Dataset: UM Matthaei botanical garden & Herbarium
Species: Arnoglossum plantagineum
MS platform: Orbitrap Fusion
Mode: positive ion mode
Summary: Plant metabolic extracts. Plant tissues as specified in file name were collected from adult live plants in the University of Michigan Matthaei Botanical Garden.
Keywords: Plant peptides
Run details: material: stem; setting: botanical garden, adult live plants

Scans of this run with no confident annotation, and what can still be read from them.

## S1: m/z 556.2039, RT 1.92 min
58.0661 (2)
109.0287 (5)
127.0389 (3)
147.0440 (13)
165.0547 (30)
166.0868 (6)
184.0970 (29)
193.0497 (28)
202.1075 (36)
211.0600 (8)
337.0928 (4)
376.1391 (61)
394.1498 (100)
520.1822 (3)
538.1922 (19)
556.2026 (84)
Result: Ion C25H34NO13+, likely [M+H]+ of C25H33NO13; structure open.
Annotated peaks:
109.0287 = C6H5O2+
147.0440 = C9H7O2+
165.0547 = C9H9O3+
166.0868 = C9H12NO2+
184.0970 = C9H14NO3+
193.0497 = C10H9O4+
202.1075 = C9H16NO4+
211.0600 = C10H11O5+
337.0928 = C16H17O8+
376.1391 = C19H22NO7+
394.1498 = C19H24NO8+
538.1922 = C25H32NO12+
556.2026 = C25H34NO13+ precursor

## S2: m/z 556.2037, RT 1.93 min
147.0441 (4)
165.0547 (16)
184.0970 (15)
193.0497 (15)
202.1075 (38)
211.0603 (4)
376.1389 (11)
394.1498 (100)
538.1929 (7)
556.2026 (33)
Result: Ion C25H34NO13+, likely [M+H]+ of C25H33NO13; structure open.
Annotated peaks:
165.0547 = C9H9O3+
184.0970 = C9H14NO3+
193.0497 = C10H9O4+
202.1075 = C9H16NO4+
211.0603 = C10H11O5+
376.1389 = C19H22NO7+
394.1498 = C19H24NO8+
538.1929 = C25H32NO12+
556.2026 = C25H34NO13+ precursor

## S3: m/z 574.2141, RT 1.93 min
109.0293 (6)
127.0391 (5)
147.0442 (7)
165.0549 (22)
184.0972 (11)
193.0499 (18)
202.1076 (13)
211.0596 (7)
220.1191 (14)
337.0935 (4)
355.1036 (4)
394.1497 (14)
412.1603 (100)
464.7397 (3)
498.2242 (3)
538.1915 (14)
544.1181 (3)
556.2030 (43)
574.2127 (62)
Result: Best ion formula, uncertain: C25H36NO14+. Another ion of the same compound would help confirm this.
Annotated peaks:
109.0293 = C6H5O2+
127.0391 = C6H7O3+
147.0442 = C9H7O2+
165.0549 = C9H9O3+
184.0972 = C9H14NO3+
193.0499 = C10H9O4+
202.1076 = C9H16NO4+
211.0596 = C10H11O5+
220.1191 = C9H18NO5+
337.0935 = C16H17O8+
394.1497 = C19H24NO8+
412.1603 = C19H26NO9+
538.1915 = C25H32NO12+
556.2030 = C25H34NO13+
574.2127 = C25H36NO14+ precursor

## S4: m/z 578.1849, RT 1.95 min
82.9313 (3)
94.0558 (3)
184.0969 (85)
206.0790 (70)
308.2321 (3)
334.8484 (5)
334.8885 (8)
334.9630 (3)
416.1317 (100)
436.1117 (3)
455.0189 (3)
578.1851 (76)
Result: Best ion formula, uncertain: C25H33NNaO13+.
Annotated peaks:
184.0969 = C9H14NO3+
206.0790 = C9H13NNaO3+
416.1317 = C19H23NNaO8+
578.1851 = C25H33NNaO13+ precursor

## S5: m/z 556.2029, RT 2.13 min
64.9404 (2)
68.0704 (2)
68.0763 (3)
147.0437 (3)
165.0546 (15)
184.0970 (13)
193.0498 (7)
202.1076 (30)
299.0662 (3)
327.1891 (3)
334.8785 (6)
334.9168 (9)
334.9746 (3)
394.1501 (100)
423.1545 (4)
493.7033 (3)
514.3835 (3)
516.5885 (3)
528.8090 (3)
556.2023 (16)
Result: Ion C25H34NO13+, likely [M+H]+ of C25H33NO13; structure open.
Annotated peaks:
165.0546 = C9H9O3+
184.0970 = C9H14NO3+
193.0498 = C10H9O4+
202.1076 = C9H16NO4+
394.1501 = C19H24NO8+
556.2023 = C25H34NO13+ precursor

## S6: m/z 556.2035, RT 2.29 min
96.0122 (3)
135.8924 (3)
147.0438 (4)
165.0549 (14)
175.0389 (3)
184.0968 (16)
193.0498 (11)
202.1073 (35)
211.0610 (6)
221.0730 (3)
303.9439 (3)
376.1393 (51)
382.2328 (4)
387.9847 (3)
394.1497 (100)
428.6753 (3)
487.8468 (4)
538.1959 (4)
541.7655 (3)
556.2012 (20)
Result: Ion C25H34NO13+, likely [M+H]+ of C25H33NO13; structure open.
Annotated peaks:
165.0549 = C9H9O3+
184.0968 = C9H14NO3+
193.0498 = C10H9O4+
202.1073 = C9H16NO4+
211.0610 = C10H11O5+
376.1393 = C19H22NO7+
394.1497 = C19H24NO8+
556.2012 = C25H34NO13+ precursor

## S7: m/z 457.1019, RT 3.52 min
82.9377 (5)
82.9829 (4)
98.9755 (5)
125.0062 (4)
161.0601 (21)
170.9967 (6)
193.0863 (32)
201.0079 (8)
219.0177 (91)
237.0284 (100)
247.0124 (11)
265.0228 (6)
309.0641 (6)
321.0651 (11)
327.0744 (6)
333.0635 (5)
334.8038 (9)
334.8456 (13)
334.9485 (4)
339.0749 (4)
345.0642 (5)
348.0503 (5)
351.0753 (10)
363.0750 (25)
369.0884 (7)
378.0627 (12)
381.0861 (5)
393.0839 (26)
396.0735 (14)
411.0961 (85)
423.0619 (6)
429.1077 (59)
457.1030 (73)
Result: Likely metal adduct ion.

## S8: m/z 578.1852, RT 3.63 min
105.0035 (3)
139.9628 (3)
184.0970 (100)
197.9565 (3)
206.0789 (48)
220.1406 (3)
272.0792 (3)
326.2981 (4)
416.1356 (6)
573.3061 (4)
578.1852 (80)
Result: Best ion formula, uncertain: C25H33NNaO13+.
Annotated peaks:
184.0970 = C9H14NO3+
206.0789 = C9H13NNaO3+
416.1356 = C21H22NO8+
578.1852 = C25H33NNaO13+ precursor
